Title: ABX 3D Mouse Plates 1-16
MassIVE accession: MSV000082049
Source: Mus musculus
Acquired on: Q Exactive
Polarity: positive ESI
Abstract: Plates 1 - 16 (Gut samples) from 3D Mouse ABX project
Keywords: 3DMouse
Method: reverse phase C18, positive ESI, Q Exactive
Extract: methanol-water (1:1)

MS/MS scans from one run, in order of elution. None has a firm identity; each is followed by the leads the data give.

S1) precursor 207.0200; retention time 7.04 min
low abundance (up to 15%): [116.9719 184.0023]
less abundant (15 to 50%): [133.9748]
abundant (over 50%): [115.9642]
Reads as inorganic or metal-containing ion. This scan alone may not settle the call. Confidence 0.78.

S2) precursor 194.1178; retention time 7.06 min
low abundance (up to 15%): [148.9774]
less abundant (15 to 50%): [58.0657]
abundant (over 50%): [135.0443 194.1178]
[M]+ of C11H16NO2; best candidate, uncertain: (4-carboxyphenyl)methyl-trimethylazanium, C[N+](C)(C)Cc1ccc(C(=O)O)cc1. Confidence 0.57.
Chance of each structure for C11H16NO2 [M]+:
0.57 (4-carboxyphenyl)methyl-trimethylazanium, C[N+](C)(C)Cc1ccc(C(=O)O)cc1
0.06 (3-carboxyphenyl)methyl-trimethylazanium, C[N+](C)(C)Cc1cccc(C(=O)O)c1
0.37 not listed
Assigned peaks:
58.0657 C3H8N+
135.0443 C8H7O2+ (loss of C3H9N)
194.1178 C11H16NO2+ (precursor)

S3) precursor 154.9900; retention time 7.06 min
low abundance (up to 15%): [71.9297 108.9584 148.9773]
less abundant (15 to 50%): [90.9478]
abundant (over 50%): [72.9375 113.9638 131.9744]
Reads as inorganic or metal-containing ion. Confidence 0.80.

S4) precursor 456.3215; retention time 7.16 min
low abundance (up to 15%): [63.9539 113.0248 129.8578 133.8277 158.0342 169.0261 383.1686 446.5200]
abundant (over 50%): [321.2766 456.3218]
Ranked ion formulas (unconfirmed): C23H48NNaO4P+ (score 0.08, explains 52%). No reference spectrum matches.

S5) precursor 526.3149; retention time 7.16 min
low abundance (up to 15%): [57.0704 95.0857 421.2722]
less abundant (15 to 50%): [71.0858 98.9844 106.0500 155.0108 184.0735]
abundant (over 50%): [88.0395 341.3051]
Tentatively the lipid LPS 18:0 (C24H48NO9P, [M+H]+). Confidence 0.68.
Assigned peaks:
57.0704 C4H9+
71.0858 C5H11+
88.0395 C3H6NO2+
95.0857 C7H11+
98.9844 H4O4P+
106.0500 C3H8NO3+
155.0108 C3H8O5P+
184.0735 C5H15NO4P+
341.3051 C21H41O3+
421.2722 C21H42O6P+

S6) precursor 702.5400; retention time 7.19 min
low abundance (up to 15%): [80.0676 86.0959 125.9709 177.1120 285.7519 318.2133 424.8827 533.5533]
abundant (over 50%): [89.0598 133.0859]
Ion formula probably C35H76NO12+. Confidence 0.58.
Chance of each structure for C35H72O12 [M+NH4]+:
0.41 CCCCCCCCCCCCCOCCOCCOCCOCCOCCOCCOCCOCCOCCOCCOCCO
0.59 not listed
Assigned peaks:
89.0598 C4H9O2+
133.0859 C6H13O3+
177.1120 C8H17O4+

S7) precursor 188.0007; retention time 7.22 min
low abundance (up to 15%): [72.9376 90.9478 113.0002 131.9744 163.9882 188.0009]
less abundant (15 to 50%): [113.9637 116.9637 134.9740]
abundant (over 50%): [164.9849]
Reads as inorganic or metal-containing ion. Confidence 0.80.

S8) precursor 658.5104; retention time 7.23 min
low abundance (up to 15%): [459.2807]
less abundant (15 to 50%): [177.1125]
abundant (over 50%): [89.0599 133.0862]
Likely formula C33H68O11 ([M+NH4]+, ion C33H72NO11+). Class: Organooxygen compounds. Confidence 0.78.
Chance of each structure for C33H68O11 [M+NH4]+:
0.23 C13-Alcohol-10-ethoxylate, CCCCCCCCCCCCCOCCOCCOCCOCCOCCOCCOCCOCCOCCOCCO
0.20 CCCCCCCCCCCC(C)OCCOCCOCCOCCOCCOCCOCCOCCOCCOCCO
0.05 CC(C)CCCCCCCCCCOCCOCCOCCOCCOCCOCCOCCOCCOCCOCCO
0.52 not listed
Assigned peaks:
89.0599 C4H9O2+
133.0862 C6H13O3+
177.1125 C8H17O4+
459.2807 C20H43O11+

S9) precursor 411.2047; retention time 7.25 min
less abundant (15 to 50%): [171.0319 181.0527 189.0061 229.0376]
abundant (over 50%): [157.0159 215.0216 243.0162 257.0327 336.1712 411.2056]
Reads as metal adduct ion. Confidence 0.74.

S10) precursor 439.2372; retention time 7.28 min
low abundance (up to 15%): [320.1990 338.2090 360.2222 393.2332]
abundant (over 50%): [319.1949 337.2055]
Precursor loses CH2O2 to 393.2332. Ranked ion formulas (unconfirmed): C21H35N4O4S+ (score 0.35, explains 95%). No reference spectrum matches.

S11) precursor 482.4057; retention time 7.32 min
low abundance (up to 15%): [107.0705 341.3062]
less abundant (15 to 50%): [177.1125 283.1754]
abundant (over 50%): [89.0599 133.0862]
Likely formula C25H52O7 ([M+NH4]+, ion C25H56NO7+). Class: Organooxygen compounds. Confidence 0.89.
Chance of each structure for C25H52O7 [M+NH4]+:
0.27 CCCCCCCCCCCCCOCCOCCOCCOCCOCCOCCO
0.08 CCCCCCCCCCCC(C)OCCOCCOCCOCCOCCOCCO (in silico)
0.65 not listed
Assigned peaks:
107.0705 C4H11O3+
283.1754 C12H27O7+

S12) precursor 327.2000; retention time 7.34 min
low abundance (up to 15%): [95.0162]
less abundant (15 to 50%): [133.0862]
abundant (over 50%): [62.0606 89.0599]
Ion formula C14H31O8+; adduct and structure open. Much of the strong signal is not assigned to this ion.

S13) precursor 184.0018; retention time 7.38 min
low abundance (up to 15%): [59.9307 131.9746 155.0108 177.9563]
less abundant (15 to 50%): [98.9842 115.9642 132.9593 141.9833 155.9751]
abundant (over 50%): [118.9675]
Reads as inorganic or metal-containing ion. Confidence 0.80.

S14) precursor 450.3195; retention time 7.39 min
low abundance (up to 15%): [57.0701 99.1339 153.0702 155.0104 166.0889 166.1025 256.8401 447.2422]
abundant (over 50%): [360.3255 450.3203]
Ion formula probably C24H45NNaO5+. This scan alone may not settle the call. Confidence 0.72.
Assigned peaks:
57.0701 C4H9+
153.0702 C12H9+
450.3203 C24H45NNaO5+ (precursor)

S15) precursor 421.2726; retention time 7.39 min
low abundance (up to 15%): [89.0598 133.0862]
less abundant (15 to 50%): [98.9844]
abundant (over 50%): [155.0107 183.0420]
Ion formula probably C21H42O6P+. Confidence 0.58.
Assigned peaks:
98.9844 H4O4P+
155.0107 C3H8O5P+
183.0420 C5H12O5P+
